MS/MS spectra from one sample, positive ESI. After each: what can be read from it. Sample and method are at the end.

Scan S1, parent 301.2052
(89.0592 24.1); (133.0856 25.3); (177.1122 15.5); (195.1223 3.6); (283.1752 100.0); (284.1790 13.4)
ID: Fragments with one fitting formula: 89.0592 C4H9O2+. Formula: undetermined. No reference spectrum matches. Retention 2.5 min.

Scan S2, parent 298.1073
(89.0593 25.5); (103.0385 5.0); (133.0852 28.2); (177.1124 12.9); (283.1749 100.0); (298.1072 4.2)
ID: Fragments with one fitting formula: 133.0852 C6H13O3+, 89.0593 C4H9O2+. Formula: undetermined. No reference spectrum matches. Retention 2.5 min.

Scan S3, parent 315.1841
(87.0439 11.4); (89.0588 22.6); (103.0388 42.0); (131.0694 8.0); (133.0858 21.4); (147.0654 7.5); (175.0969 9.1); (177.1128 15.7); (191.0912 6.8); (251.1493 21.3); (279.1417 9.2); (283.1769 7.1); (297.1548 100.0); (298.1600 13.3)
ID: Probably not a sample metabolite as such: magnesium adduct ion, MgC15H31O3S+. Retention 2.5 min.

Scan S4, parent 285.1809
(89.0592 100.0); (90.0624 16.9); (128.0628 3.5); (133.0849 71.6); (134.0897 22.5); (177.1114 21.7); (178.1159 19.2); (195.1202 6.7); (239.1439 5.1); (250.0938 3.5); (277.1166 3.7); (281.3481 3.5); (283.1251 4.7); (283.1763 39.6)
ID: Tentative composition C14H25N2O4+. Another ion of the same compound would help confirm this. Retention 2.5 min.

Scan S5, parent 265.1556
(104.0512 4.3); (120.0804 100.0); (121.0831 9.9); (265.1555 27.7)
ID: Likely Phenylalanylvaline, CC(C)C(NC(=O)C(N)Cc1ccccc1)C(=O)O or a close isomer (C14H20N2O3, [M+H]+). Likely class: Carboxylic acids and derivatives. A better scan would help confirm this. Retention 2.5 min.
Structure candidates for C14H20N2O3 [M+H]+, most likely first: Phenylalanylvaline, CC(C)C(NC(=O)C(N)Cc1ccccc1)C(=O)O 0.72; other 0.28
Annotated peaks: m/z 120.0804 C8H10N+; m/z 265.1555 C14H21N2O3+ (precursor)

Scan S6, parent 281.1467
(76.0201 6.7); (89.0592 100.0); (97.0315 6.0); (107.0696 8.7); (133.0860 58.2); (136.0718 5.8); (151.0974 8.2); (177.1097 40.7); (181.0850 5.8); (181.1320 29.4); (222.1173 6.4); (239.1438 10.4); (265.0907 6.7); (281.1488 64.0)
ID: Fragments with one fitting formula: 151.0974 C7H11N4+, 133.0860 C6H13O3+, 107.0696 C4H11O3+, 89.0592 C4H9O2+. Formula: undetermined. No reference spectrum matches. Retention 2.5 min.

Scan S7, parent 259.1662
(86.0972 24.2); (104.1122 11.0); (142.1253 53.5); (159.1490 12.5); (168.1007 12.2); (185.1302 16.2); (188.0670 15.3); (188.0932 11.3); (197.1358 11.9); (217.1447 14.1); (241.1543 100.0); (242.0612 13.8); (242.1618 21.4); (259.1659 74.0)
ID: Losses from the precursor: H2O to 241.1543. Fragments with one fitting formula: 159.1490 C8H19N2O+. Formula: undetermined. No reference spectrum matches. Retention 2.6 min.

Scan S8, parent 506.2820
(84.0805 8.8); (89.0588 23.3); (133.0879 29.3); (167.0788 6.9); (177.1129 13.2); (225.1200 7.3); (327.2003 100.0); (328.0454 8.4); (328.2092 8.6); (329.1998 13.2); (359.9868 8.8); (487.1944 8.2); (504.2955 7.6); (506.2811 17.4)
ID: Tentative composition C20H44NO13+. A better scan would help confirm this. Retention 2.6 min.
Annotated peaks: m/z 89.0588 C4H9O2+; m/z 327.2003 C14H31O8+; m/z 506.2811 C20H44NO13+ (precursor)

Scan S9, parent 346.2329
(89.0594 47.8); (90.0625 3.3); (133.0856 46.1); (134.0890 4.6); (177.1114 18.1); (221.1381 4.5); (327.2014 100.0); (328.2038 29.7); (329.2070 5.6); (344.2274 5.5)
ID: Fragments with one fitting formula: 133.0856 C6H13O3+, 89.0594 C4H9O2+. Formula: undetermined. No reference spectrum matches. Retention 2.6 min.

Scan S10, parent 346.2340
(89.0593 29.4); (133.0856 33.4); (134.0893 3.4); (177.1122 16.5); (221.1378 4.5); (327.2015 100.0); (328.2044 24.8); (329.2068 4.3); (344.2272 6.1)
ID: Fragments with one fitting formula: 133.0856 C6H13O3+, 89.0593 C4H9O2+. Formula: undetermined. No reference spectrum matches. Retention 2.6 min.

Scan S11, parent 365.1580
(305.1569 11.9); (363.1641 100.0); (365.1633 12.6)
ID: Tentative composition C14H30KO8+. Another ion of the same compound would help confirm this. Much of the strong signal is not assigned to this ion. Retention 2.7 min.

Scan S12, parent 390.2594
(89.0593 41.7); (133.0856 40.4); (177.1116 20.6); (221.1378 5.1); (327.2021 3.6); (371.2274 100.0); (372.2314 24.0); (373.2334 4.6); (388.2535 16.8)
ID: Fragments with one fitting formula: 133.0856 C6H13O3+, 89.0593 C4H9O2+. Formula: undetermined. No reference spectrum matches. Retention 2.8 min.

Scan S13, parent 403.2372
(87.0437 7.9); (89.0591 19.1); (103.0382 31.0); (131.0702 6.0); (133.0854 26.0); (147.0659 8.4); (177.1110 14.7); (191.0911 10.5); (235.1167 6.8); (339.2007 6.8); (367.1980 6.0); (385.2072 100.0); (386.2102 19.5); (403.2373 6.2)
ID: Probably not a sample metabolite as such: magnesium adduct ion, MgC14H36N4O6Na+. Retention 2.8 min.

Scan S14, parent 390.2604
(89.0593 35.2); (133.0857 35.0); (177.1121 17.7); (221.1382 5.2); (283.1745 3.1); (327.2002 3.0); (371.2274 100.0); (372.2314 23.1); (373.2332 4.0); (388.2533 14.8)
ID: Fragments with one fitting formula: 133.0857 C6H13O3+, 89.0593 C4H9O2+. Formula: undetermined. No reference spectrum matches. Retention 2.8 min.

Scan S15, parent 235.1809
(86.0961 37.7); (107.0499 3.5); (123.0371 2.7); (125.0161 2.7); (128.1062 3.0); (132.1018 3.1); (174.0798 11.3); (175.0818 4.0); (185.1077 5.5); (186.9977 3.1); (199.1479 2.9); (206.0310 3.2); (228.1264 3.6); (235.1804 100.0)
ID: Tentative composition C14H23N2O+. Retention 2.8 min.
Annotated peaks: m/z 86.0961 C5H12N+; m/z 107.0499 C7H7O+; m/z 128.1062 C7H14NO+; m/z 235.1804 C14H23N2O+ (precursor)

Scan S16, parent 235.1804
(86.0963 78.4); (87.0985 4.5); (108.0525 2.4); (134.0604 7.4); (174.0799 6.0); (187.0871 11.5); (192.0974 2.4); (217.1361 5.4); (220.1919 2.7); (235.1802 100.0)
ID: Likely formula C14H22N2O ([M+H]+, ion C14H23N2O+). Retention 2.8 min.
Annotated peaks: m/z 86.0963 C5H12N+; m/z 134.0604 C8H8NO+; m/z 235.1802 C14H23N2O+ (precursor)

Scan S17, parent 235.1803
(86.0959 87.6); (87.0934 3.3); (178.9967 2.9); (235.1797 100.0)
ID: Likely formula C14H22N2O ([M+H]+, ion C14H23N2O+). A better scan would help confirm this. Retention 2.8 min.
Annotated peaks: m/z 86.0959 C5H12N+; m/z 235.1797 C14H23N2O+ (precursor)

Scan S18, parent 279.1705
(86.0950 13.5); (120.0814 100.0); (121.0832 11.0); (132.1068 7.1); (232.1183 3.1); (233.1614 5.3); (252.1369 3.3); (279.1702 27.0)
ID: Likely formula C15H22N2O3 ([M+H]+, ion C15H23N2O3+). Likely class: Carboxylic acids and derivatives. A better scan would help confirm this. Retention 2.9 min.
Annotated peaks: m/z 120.0814 C8H10N+; m/z 279.1702 C15H23N2O3+ (precursor)

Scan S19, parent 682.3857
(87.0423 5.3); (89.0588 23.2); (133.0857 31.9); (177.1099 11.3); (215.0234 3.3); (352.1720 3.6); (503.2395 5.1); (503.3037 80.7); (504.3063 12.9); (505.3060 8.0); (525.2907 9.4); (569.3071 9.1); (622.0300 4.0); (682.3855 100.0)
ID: Tentative composition C28H60NO17+. Another ion of the same compound would help confirm this. Retention 2.9 min.
Annotated peaks: m/z 89.0588 C4H9O2+; m/z 133.0857 C6H13O3+; m/z 503.3037 C22H47O12+; m/z 682.3855 C28H60NO17+ (precursor)

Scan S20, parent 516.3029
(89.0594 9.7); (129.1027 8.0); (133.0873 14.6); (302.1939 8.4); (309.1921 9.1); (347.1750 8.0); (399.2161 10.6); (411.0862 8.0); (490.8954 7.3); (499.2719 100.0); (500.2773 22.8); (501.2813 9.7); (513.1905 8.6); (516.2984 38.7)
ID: Tentative composition C23H42N5O8+. The call may need more than this one scan. Retention 2.9 min.

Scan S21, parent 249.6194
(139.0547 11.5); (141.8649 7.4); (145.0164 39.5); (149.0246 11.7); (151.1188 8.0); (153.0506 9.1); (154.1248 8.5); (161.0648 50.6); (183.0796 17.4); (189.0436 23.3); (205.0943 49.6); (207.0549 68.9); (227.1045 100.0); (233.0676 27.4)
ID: Formula: undetermined. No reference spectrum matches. Retention 3.0 min.

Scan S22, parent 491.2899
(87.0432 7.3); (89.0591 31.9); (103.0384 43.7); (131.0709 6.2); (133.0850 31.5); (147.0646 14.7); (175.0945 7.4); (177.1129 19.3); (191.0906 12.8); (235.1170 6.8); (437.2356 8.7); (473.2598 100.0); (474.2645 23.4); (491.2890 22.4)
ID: Fragments with one fitting formula: 147.0646 C6H11O4+, 103.0384 C4H7O3+, 89.0591 C4H9O2+. Formula: undetermined. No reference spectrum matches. Retention 3.0 min.

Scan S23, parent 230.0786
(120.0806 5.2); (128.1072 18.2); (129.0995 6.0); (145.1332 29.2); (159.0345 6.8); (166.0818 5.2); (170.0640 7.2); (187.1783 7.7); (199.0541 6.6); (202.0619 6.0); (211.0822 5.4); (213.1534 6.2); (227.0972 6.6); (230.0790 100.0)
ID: Composition C11H13NNaO3+; not identified further. Another ion of the same compound would help confirm this. Retention 3.0 min.

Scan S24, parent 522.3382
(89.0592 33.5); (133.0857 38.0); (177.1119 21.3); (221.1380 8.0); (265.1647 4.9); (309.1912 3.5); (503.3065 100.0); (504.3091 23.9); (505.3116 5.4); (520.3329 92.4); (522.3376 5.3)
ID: Fragments with one fitting formula: 133.0857 C6H13O3+, 89.0592 C4H9O2+. Formula: undetermined. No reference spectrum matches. Retention 3.0 min.

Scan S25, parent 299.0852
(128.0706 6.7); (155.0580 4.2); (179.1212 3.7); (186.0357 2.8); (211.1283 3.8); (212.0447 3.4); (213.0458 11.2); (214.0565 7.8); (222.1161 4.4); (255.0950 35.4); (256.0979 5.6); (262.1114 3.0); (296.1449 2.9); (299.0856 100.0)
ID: Tentative composition C16H15N2O2S+. A better scan would help confirm this. Retention 3.0 min.
Annotated peaks: m/z 128.0706 C6H10NO2+; m/z 255.0950 C15H15N2S+ loss of CO2; m/z 299.0856 C16H15N2O2S+ (precursor)

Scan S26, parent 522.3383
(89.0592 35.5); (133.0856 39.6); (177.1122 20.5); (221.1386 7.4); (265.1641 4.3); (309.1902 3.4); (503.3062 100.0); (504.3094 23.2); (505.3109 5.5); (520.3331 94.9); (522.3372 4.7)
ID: Fragments with one fitting formula: 133.0856 C6H13O3+, 89.0592 C4H9O2+. Formula: undetermined. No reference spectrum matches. Retention 3.0 min.

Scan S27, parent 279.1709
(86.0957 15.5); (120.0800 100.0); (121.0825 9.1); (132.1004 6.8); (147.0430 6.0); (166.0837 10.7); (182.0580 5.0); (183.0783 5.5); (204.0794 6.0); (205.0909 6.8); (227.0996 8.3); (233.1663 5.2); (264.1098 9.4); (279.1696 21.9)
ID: Likely formula C15H22N2O3 ([M+H]+, ion C15H23N2O3+). Likely class: Carboxylic acids and derivatives. Retention 3.1 min.
Annotated peaks: m/z 86.0957 C5H12N+; m/z 120.0800 C8H10N+; m/z 147.0430 C9H7O2+; m/z 279.1696 C15H23N2O3+ (precursor)

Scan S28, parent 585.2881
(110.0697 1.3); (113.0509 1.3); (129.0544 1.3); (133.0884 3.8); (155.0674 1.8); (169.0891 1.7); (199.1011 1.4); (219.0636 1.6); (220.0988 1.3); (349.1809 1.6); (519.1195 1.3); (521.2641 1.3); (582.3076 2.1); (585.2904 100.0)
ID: Fragments with one fitting formula: 129.0544 C6H9O3+. Formula: undetermined. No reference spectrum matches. Retention 3.1 min.

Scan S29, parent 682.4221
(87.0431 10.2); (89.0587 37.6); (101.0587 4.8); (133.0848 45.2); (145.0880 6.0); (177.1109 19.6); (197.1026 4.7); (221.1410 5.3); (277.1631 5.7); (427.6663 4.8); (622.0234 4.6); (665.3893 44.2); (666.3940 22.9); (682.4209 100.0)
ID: Likely formula C29H60O16 ([M+NH4]+, ion C29H64NO16+). Retention 3.1 min.
Structure candidates for C29H60O16 [M+NH4]+, most likely first: OCCOCCOCCOCCOCCOCCOCCOCC(O)COCCOCCOCCOCCOCCOCCO (in silico) 0.11; other 0.89
Annotated peaks: m/z 87.0431 C4H7O2+; m/z 89.0587 C4H9O2+; m/z 101.0587 C5H9O2+; m/z 133.0848 C6H13O3+; m/z 221.1410 C13H19NO2+•; m/z 277.1631 C13H25O6+; m/z 682.4209 C29H64NO16+ (precursor)

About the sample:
Species: Homo sapiens
Instrument: maXis
Study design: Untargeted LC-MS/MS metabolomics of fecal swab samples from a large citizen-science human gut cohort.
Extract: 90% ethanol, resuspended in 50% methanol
Material: feces
Study: AmericanGut3K dataset
